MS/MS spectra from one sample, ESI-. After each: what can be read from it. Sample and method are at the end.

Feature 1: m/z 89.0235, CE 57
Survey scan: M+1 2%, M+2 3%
**Large** 59.013 [C2H3O2- loss of CH2O] / 89.024 [precursor]
**Small** 73.703 / 77.616 / 62.306 / 64.011 / 63.693 / 63.164
Annotation: Ion C3H5O3-, likely [M-H]- of C3H6O3; structure open. This scan alone may not settle the call. Observed at 0.8 min.
Structure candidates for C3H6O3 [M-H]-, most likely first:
  3-hydroxypropionic acid, O=C(O)CCO 5%
  Methoxyacetic acid, COCC(=O)O 3%
  3-(hydroxymethyl)oxiran-2-ol, OCC1OC1O 3%
  other 89%

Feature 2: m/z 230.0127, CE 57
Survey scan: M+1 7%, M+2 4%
**Large** 230.013 [precursor] / 142.033 [C6H8NOS- loss of C2O4] / 114.001 [C4H4NOS-] / 186.023 [C7H8NO3S- loss of CO2] / 108.045 [C6H6NO-] / 96.045 [C5H6NO-]
**Small** 82.029 [C4H4NO-] / 73.010 [C3H5S-] / 59.013 [C2H3O2-] / 57.975 [CNS-] / 98.990 [C4H3OS-] / 80.049 [C5H6N-] / 113.978 / 90.951
Annotation: Tentatively O=C(O)C1CSC2(C(=O)O)CCC(=O)N12 (C8H9NO5S, [M-H]-). Likely class: Carboxylic acids and derivatives. Observed at 0.8 min.
Structure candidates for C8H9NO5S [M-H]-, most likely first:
  O=C(O)C1CSC2(C(=O)O)CCC(=O)N12 54%
  other 46%

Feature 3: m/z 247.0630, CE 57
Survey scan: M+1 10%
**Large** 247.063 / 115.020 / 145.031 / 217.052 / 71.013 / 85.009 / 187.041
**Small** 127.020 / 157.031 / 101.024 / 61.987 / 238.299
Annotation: Mass differences fit CH2O to 217.052, C2H4O2 to 187.041, C5H8O4 to 115.020, C6H10O5 to 85.009. Observed at 0.8 min.

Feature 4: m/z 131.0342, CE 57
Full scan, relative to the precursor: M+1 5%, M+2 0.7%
**Large** 87.044 [C4H7O2- loss of CO2] / 131.034 [precursor]
**Small** 69.034 [C4H5O- loss of CH2O3] / 113.023 [C5H5O3- loss of H2O] / 93.875
Annotation: Tentatively Glutaric acid, O=C(O)CCCC(=O)O (C5H8O4, [M-H]-). Observed at 0.8 min.
Structure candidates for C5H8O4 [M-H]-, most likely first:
  Glutaric acid, O=C(O)CCCC(=O)O 65%
  Methylsuccinic acid, CC(CC(=O)O)C(=O)O 4%
  2-hydroxy-2-methyl-3-oxobutanoic acid, CC(=O)C(C)(O)C(=O)O 3%
  other 28%

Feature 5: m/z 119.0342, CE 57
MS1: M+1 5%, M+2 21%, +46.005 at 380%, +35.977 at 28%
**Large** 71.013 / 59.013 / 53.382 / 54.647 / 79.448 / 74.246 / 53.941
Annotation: The ion is C4H7O4-. Some main peaks are unassigned, so the spectrum may be mixed. Observed at 0.8 min.

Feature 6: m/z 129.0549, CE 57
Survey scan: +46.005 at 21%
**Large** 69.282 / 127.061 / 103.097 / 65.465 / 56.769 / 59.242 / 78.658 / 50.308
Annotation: Best ion formula, uncertain: C6H9O3-. This scan alone may not settle the call. Some main peaks are unassigned, so the spectrum may be mixed. Observed at 0.8 min.

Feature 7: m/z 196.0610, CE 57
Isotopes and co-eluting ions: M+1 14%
**Large** 94.029 [C5H4NO-] / 66.034 [C4H4N-] / 122.060 [C7H8NO- loss of H3NaO3]
**Small** 166.050 / 124.040 [C6H6NO2- loss of CH5NaO2] / 196.061 / 152.071 / 150.092 / 123.033 / 152.106 / 108.045 / 67.034 / 108.910
Annotation: Ion C7H11NNaO4-, likely [M+Na-2H]- of C7H13NO4; structure open. Likely class: Carboxylic acids and derivatives. This ion alone may not settle the call. Observed at 0.8 min.

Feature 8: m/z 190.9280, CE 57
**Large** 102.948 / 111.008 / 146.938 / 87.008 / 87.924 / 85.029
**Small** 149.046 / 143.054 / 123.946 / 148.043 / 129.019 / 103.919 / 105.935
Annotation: Likely inorganic or metal-containing ion. The spectrum may be mixed. Observed at 0.8 min.

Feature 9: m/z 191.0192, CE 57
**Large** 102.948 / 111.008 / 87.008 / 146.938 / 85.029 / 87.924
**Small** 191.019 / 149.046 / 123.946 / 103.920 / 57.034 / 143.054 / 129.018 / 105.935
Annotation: Likely Citric acid, O=C(O)CC(O)(CC(=O)O)C(=O)O (C6H8O7, [M-H]-). Some main peaks are unassigned, so the spectrum may be mixed. The spectrum may be mixed. Observed at 0.8 min.

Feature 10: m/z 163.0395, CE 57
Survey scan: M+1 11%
**Large** 91.055 [C7H7- loss of C2O3] / 118.991 / 92.995 / 135.044 [C8H7O2- loss of CO]
Annotation: Ion C9H7O3-, likely [M-H]- of C9H8O3; structure open. Observed at 0.8 min.
Structure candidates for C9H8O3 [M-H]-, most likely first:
  Phenylpyruvic acid, O=C(O)C(=O)Cc1ccccc1 14%
  3-ethenyl-4-[(Z)-prop-1-enyl]furan-2,5-dione, C=CC1=C(C=CC)C(=O)OC1=O 3%
  other 83%

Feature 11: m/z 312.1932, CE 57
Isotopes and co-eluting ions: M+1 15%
**Large** 312.193 [precursor] / 116.071 [C5H10NO2-]
**Small** 155.082 [C7H11N2O2-] / 129.102 [C6H13N2O-] / 301.075 / 250.206 / 61.987 / 205.984
Annotation: Best ion formula, uncertain: C15H26N3O4-. Likely class: Carboxylic acids and derivatives. Observed at 0.8 min.

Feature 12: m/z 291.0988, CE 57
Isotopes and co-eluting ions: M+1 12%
**Large** 291.099 [precursor] / 247.109 [C13H15N2O3- loss of CO2] / 203.119 [C12H15N2O- loss of C2O4] / 88.039 [C3H6NO2-]
**Small** 131.037 / 116.050 [C8H6N-] / 132.045 [C8H6NO-] / 132.081 [C9H10N-] / 185.108 [C12H13N2-] / 130.065 [C9H8N-] / 114.055 [C5H8NO2-] / 144.045 [C9H6NO-] / 146.045 [C5H8NO4-] / 175.088 [C10H11N2O-]
Annotation: Best ion formula, uncertain: C14H15N2O5-. Observed at 0.8 min.

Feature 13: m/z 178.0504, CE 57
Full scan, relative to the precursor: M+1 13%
**Large** 134.060 [C8H8NO- loss of CO2] / 178.051 [precursor]
**Small** 132.044 [C8H6NO- loss of CH2O2] / 72.712 / 153.294 / 56.293 / 76.871
Annotation: The ion is C9H8NO3-. Observed at 0.8 min.

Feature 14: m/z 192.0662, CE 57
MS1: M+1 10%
**Large** 192.066 [precursor] / 91.054 [C7H7-] / 147.044 [C9H7O2- loss of CH3NO]
**Small** 148.076 [C9H10NO- loss of CO2] / 135.044 [C8H7O2- loss of C2H3NO] / 74.024 [C2H4NO2- glycinate] / 51.911 / 164.072 [C9H10NO2- loss of CO]
Annotation: Likely N-Formyl-phenylalanine, O=CNC(Cc1ccccc1)C(=O)O (C10H11NO3, [M-H]-). Likely class: Carboxylic acids and derivatives. Observed at 0.8 min.
Structure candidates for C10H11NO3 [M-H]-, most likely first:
  N-Formyl-phenylalanine, O=CNC(Cc1ccccc1)C(=O)O 79%
  other 21%

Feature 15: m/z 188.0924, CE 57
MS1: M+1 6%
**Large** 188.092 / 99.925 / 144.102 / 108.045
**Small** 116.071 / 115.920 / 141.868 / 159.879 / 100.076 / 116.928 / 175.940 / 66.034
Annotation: Ion C8H14NO4-, likely [M-H]- of C8H15NO4; structure open. Observed at 0.8 min.

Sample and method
Mass spectrometer: Thermo Q Exactive HF hybrid Orbitrap
Sample metadata: medium: Brain Heart Infusion; material: bacterial growth medium; dose: 20 µM; treatment: Disopyramidephosphate; run type: medium control; sample source: bacterial growth media
Project: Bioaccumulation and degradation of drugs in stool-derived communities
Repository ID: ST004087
